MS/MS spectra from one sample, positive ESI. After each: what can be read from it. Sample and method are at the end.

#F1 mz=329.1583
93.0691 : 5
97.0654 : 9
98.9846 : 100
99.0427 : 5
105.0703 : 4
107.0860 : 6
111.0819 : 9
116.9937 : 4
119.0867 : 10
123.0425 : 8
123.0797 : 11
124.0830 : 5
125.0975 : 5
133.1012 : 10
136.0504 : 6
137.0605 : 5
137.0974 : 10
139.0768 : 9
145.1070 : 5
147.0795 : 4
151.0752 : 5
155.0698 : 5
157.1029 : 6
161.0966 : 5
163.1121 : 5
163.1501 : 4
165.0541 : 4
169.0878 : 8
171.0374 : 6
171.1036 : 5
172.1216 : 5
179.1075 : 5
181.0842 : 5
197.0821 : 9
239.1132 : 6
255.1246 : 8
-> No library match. Ranked ion formulas (unconfirmed): C14H26NaO7+, score 0.10. Fragments with one fitting formula: 157.1029 C12H13+, 137.0974 C9H13O+, 133.1012 C10H13+, 119.0867 C9H11+, 111.0819 C7H11O+, 107.0860 C8H11+. Observed at 360 s.

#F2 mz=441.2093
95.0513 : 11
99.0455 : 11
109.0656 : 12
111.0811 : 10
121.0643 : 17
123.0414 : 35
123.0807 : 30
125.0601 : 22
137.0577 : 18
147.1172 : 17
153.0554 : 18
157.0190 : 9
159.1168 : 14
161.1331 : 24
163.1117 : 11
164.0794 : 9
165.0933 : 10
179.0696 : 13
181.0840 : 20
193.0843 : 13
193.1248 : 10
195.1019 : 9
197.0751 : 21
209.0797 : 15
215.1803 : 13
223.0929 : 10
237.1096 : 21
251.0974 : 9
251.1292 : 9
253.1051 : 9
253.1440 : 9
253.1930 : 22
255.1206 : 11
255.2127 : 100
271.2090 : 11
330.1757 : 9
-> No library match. No formula scored well. Fragments with one fitting formula: 161.1331 C12H17+, 159.1168 C12H15+, 147.1172 C11H15+, 99.0455 C5H7O2+. Observed at 364 s.

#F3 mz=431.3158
95.0877 : 4
97.0649 : 6 C6H9O+
99.0448 : 4 C5H7O2+
107.0861 : 11 C8H11+
109.0660 : 4
109.1028 : 5 C8H13+
111.0474 : 3
119.0866 : 13 C9H11+
121.1015 : 10
123.0434 : 5
123.0806 : 10
125.0587 : 4
135.0819 : 7 C9H11O+
137.0552 : 4
137.0975 : 4
145.0999 : 5
147.1176 : 13 C11H15+
153.0886 : 5
159.1199 : 8
161.1335 : 16 C12H17+
163.0736 : 3
165.0531 : 3
169.0879 : 7 C9H13O3+
173.1344 : 5 C13H17+
185.1333 : 4
187.1507 : 6
189.1691 : 5
209.0781 : 3
213.1623 : 5
235.0965 : 4
255.1191 : 4
255.2128 : 100 C19H27+
256.2139 : 21
273.2214 : 84 C19H29O+
274.2216 : 18
412.3226 : 3
-> Ion C27H43O4+, likely [M+H]+ of C27H42O4; structure open. Estimated probability 0.85. Observed at 380 s.

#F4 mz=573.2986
97.0663 : 8 C6H9O+
109.0647 : 5 C7H9O+
121.1021 : 4
123.0434 : 13
123.0817 : 10
137.0594 : 6
137.0986 : 5
139.0737 : 5 C6H12NaO2+
155.0110 : 17
173.0206 : 5
179.0682 : 6 C8H12NaO3+
181.0848 : 13 C8H14NaO3+
183.0635 : 6 C7H12NaO4+
193.0837 : 4 C9H14NaO3+
197.0782 : 12
207.1010 : 4 C10H16NaO3+
209.0792 : 7
235.1310 : 7 C12H20NaO3+
237.1118 : 10 C11H18NaO4+
239.2368 : 5 C16H31O+
251.1246 : 5
253.1430 : 7 C12H22NaO4+
255.1216 : 4
267.1231 : 6
271.1194 : 6
283.1171 : 6
293.1396 : 6
295.1527 : 7
311.1487 : 7
313.1644 : 9
313.2738 : 100 C19H37O3+
314.2776 : 25
325.1635 : 5
329.1566 : 12
571.2808 : 6
573.2985 : 8 C30H47NaO7P+ (precursor)
-> Ion formula probably C30H47NaO7P+. This ion alone may not settle the call. Estimated probability 0.88. Observed at 408 s.

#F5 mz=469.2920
93.0698 : 5 C7H9+
95.0864 : 9 C7H11+
97.0664 : 10
98.9844 : 38 H4O4P+
111.0795 : 6
121.1019 : 6
123.0430 : 14
123.0810 : 15
137.0569 : 5
137.0977 : 10 C9H13O+
139.0075 : 5
149.0958 : 11
150.0981 : 6
151.0739 : 8
155.0109 : 100 C3H8O5P+
155.0706 : 6 C8H11O3+
173.0236 : 8
177.0886 : 7
179.1078 : 10 C11H15O2+
181.0865 : 6 C10H13O3+
193.0883 : 8
195.0978 : 9
197.0795 : 7
209.0787 : 20
223.0920 : 6
224.1012 : 7
229.0506 : 8
237.1096 : 11
251.0859 : 5
267.1183 : 13
269.1370 : 6
277.1460 : 6
281.1392 : 5
295.1125 : 7
407.2355 : 6
467.2242 : 5
-> Probably LPG O-16:1, C22H45O8P, as [M+H]+. Estimated probability 0.72. Observed at 442 s.

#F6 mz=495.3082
81.0730 : 4
95.0866 : 4 C7H11+
97.0657 : 5 C6H9O+
98.9847 : 30 H4O4P+
99.0429 : 3
109.1016 : 4 C8H13+
123.0432 : 13
123.0810 : 6
123.1175 : 4 C9H15+
135.1185 : 3
137.0987 : 4
139.0767 : 6 C8H11O2+
155.0112 : 100 C3H8O5P+
157.0177 : 3
165.0908 : 6
173.0215 : 9 C3H10O6P+
175.1144 : 5
177.0931 : 3
179.0671 : 5
179.1067 : 3
181.0841 : 3
193.0828 : 7
195.0985 : 4
197.0795 : 5
209.0801 : 9
223.0966 : 4 C12H15O4+
229.0483 : 9 C6H14O7P+
235.1320 : 7
237.1134 : 5 C13H17O4+
239.1266 : 4
251.1264 : 4
255.1206 : 3
265.1417 : 4
283.1140 : 3
293.1347 : 4
493.2800 : 3
-> Tentatively the lipid LPG O-18:2 (C24H47O8P, [M+H]+). Estimated probability 0.54. Observed at 452 s.

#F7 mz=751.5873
95.0875 : 5
123.0434 : 10
123.0803 : 7
135.1181 : 6 C10H15+
137.0591 : 5
137.0986 : 5
149.1333 : 4 C11H17+
161.1322 : 7
163.1487 : 5 C12H19+
175.1493 : 7 C13H19+
177.1656 : 4
181.0821 : 4
189.1664 : 4
195.1407 : 5
197.0800 : 4
207.1381 : 4 C13H19O2+
209.0775 : 8
211.0946 : 8
217.1971 : 5 C16H25+
223.0962 : 4
229.1619 : 4
251.1251 : 4
255.1190 : 6 C20H15+
271.1167 : 4
295.1554 : 4 C16H23O5+
321.2530 : 7
329.1582 : 4
339.2688 : 34 C24H35O+
340.2722 : 6
341.2846 : 4
357.2803 : 100 C24H37O2+
358.2833 : 22
359.2950 : 20 C24H39O2+
375.2899 : 14 C24H39O3+
381.1889 : 4
443.2343 : 4
-> Ion C48H79O6+, likely [M+H]+ of C48H78O6; structure open. Estimated probability 0.74. Observed at 452 s.
Ranked candidates for C48H78O6 [M+H]+: CC(CCC(=O)O)C1CCC2C3CCC4CC(OC(=O)CCC(C)C5CCC6C7CC(O)C8CC(O)CCC8(C)C7CCC56C)CCC4(C)C3CCC12C: 9% | CC(CCC(=O)OC1CCC2(C)C(CCC3C2CC(O)C2(C)C(C(C)CCC(=O)O)CCC32)C1)C1CCC2C3CCC4CC(O)CCC4(C)C3CCC12C: 3% | CC(CCC(=O)O)C1CCC2C3CCC4CC(OC(=O)CCC(C)C5CCC6C7CCC8CC(O)CCC8(C)C7CC(O)C56C)CCC4(C)C3CCC12C: 3% | CC(CCC(=O)OC1CCC2(C)C(C1)CC(O)C1C2CCC2(C)C(C(C)CCC(=O)O)CCC12)C1CCC2C3CCC4CC(O)CCC4(C)C3CCC12C (in silico): 3% | not listed: 82%

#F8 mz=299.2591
67.0554 : 27 C5H7+
69.0716 : 22
71.0867 : 49 C5H11+
79.0556 : 37 C6H7+
81.0710 : 97 C6H9+
83.0863 : 22 C6H11+
91.0568 : 22
93.0719 : 10
95.0867 : 88 C7H11+
97.0664 : 12
97.1024 : 25 C7H13+
105.0704 : 26 C8H9+
107.0862 : 33 C8H11+
109.1020 : 80 C8H13+
119.0860 : 31 C9H11+
121.1027 : 16
123.0818 : 13
123.1171 : 68 C9H15+
133.1015 : 40 C10H13+
135.1174 : 15 C10H15+
137.0976 : 14 C9H13O+
137.1331 : 16 C10H17+
141.1284 : 100 C9H17O+
142.1304 : 12
147.1175 : 23 C11H15+
149.1322 : 14
151.1483 : 9 C11H19+
161.1325 : 19 C12H17+
163.1485 : 11 C12H19+
169.1588 : 22 C11H21O+
175.1483 : 9
183.1755 : 11 C12H23O+
235.2438 : 9 C17H31+ (loss of CH2O2 + H2O)
245.2279 : 14 C18H29+ (loss of 3 H2O)
253.2536 : 14 C17H33O+ (loss of CH2O2)
263.2391 : 10 C18H31O+ (loss of 2 H2O)
-> Tentatively 10-Oxooctadecanoic acid, CCCCCCCCC(=O)CCCCCCCCC(=O)O (C18H34O3, [M+H]+). Estimated probability 0.65. Observed at 468 s.
Ranked candidates for C18H34O3 [M+H]+: 10-Oxooctadecanoic acid, CCCCCCCCC(=O)CCCCCCCCC(=O)O: 65% | not listed: 35%

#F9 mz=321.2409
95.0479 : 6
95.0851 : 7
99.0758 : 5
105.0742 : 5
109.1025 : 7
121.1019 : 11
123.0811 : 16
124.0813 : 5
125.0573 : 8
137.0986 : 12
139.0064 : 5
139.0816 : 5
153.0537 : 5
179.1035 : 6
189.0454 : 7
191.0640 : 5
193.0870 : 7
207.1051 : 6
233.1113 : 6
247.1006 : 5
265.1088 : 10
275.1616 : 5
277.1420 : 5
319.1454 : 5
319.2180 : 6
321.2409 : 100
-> Ion formula probably C18H34NaO3+. Observed at 468 s.

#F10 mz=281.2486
67.0547 : 12 C5H7+
69.0707 : 11 C5H9+
71.0873 : 15
79.0556 : 23 C6H7+
81.0710 : 100 C6H9+
83.0855 : 14 C6H11+
91.0546 : 23 C7H7+
93.0698 : 21 C7H9+
95.0862 : 77 C7H11+
96.0896 : 7
97.0661 : 7 C6H9O+
97.1029 : 15
105.0705 : 19 C8H9+
107.0867 : 45 C8H11+
109.0622 : 9
109.1020 : 37 C8H13+
110.1047 : 7
111.0798 : 12
119.0854 : 25 C9H11+
121.1035 : 11
123.0824 : 22
123.1174 : 29 C9H15+
131.0849 : 8
133.1024 : 15 C10H13+
135.1194 : 12
137.0963 : 13 C9H13O+
139.0758 : 8 C8H11O2+
141.1287 : 10 C9H17O+
145.1031 : 8
147.1169 : 11 C11H15+
161.1304 : 9
163.0767 : 7
165.0917 : 7
177.1283 : 8
201.0468 : 12
221.1161 : 7
-> Tentatively the lipid FA 18:1;O (C18H34O3, [M+H-H2O]+). Estimated probability 0.56. Observed at 468 s.

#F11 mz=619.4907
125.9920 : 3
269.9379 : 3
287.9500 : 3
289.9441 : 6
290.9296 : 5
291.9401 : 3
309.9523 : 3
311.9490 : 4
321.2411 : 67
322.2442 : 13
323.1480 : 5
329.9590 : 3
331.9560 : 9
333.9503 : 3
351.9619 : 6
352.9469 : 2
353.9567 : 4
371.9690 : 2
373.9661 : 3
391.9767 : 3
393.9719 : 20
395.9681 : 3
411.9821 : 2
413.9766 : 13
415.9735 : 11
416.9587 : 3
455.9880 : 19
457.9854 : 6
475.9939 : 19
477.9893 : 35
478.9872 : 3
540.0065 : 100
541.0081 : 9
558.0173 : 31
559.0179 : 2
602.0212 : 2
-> Composition C36H68NaO6+; not identified further. Some main peaks are unassigned, so the spectrum may be mixed. Observed at 469 s.

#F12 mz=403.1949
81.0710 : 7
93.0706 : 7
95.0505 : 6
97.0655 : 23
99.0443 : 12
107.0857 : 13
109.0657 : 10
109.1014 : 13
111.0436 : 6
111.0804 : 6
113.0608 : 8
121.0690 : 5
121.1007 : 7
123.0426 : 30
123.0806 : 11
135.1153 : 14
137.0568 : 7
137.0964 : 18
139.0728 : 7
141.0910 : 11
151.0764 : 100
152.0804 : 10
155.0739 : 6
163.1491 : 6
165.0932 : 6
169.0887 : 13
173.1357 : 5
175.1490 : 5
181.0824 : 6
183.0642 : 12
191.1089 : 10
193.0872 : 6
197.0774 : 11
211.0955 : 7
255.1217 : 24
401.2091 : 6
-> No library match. No formula scored well. Fragments with one fitting formula: 163.1491 C12H19+, 113.0608 C6H9O2+, 109.1014 C8H13+, 109.0657 C7H9O+, 107.0857 C8H11+, 95.0505 C6H7O+, 93.0706 C7H9+, 81.0710 C6H9+. Observed at 481 s.

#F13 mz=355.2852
67.0555 : 16 C5H7+
79.0554 : 19 C6H7+
81.0714 : 72
83.0866 : 14 C6H11+
91.0563 : 22
93.0705 : 37 C7H9+
95.0865 : 100 C7H11+
97.0649 : 18 C6H9O+
97.1024 : 8 C7H13+
105.0699 : 21 C8H9+
107.0863 : 29 C8H11+
109.0644 : 15 C7H9O+
109.1023 : 80 C8H13+
119.0862 : 27 C9H11+
121.1014 : 41
123.0798 : 12
123.1174 : 41 C9H15+
131.0855 : 8 C10H11+
133.1021 : 44 C10H13+
135.1167 : 29 C10H15+
137.0950 : 10
137.1331 : 26 C10H17+
147.1179 : 24 C11H15+
149.1335 : 27 C11H17+
151.1481 : 16 C11H19+
161.1336 : 33 C12H17+
163.1483 : 26 C12H19+
165.1627 : 8
175.1483 : 20 C13H19+
181.0825 : 10
189.1642 : 12 C14H21+
209.0773 : 19
223.0933 : 11
245.2263 : 43 C18H29+
263.2362 : 48
337.2738 : 13 C21H37O3+ (loss of H2O)
-> Ion C21H39O4+, likely [M+H]+ of C21H38O4; structure open. Estimated probability 0.94. Observed at 484 s.

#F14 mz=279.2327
67.0552 : 24 C5H7+
69.0712 : 9 C5H9+
79.0553 : 20 C6H7+
81.0713 : 67 C6H9+
83.0864 : 9 C6H11+
91.0564 : 7
93.0704 : 12 C7H9+
95.0863 : 100 C7H11+
96.0893 : 8
107.0876 : 11
109.0660 : 13 C7H9O+
109.1016 : 62 C8H13+
111.0446 : 8 C6H7O2+
113.0607 : 9 C6H9O2+
119.0854 : 15 C9H11+
121.0669 : 7
121.1041 : 10
123.0802 : 17
123.1161 : 21
131.0843 : 7
135.1191 : 17
137.1338 : 17 C10H17+
139.0082 : 9
145.1027 : 10 C11H13+
147.1172 : 18 C11H15+
149.0244 : 7
149.1325 : 20 C11H17+
151.1116 : 11 C10H15O+
153.0570 : 7
163.1107 : 12
173.1330 : 17
177.1245 : 7
187.1496 : 8
201.0454 : 8
221.1147 : 8
279.2294 : 7
-> Probably FA 18:3, C18H30O2, as [M+H]+. Estimated probability 0.80. Observed at 486 s.

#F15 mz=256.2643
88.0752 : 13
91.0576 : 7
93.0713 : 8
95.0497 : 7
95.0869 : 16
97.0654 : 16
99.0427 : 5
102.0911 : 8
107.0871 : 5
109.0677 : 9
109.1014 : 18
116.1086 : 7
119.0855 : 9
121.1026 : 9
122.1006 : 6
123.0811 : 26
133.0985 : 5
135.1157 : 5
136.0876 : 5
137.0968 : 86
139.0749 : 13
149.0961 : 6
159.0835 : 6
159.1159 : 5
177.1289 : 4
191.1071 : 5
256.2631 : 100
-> Composition C16H34NO+; not identified further. Observed at 496 s.

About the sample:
Organism listed for the study: Homo sapiens
Acquired on: maXis
Extract: ethanol
Method: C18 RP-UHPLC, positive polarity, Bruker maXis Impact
Data set: CIAO C18-LC-MS/MS Positive Polarity
Repository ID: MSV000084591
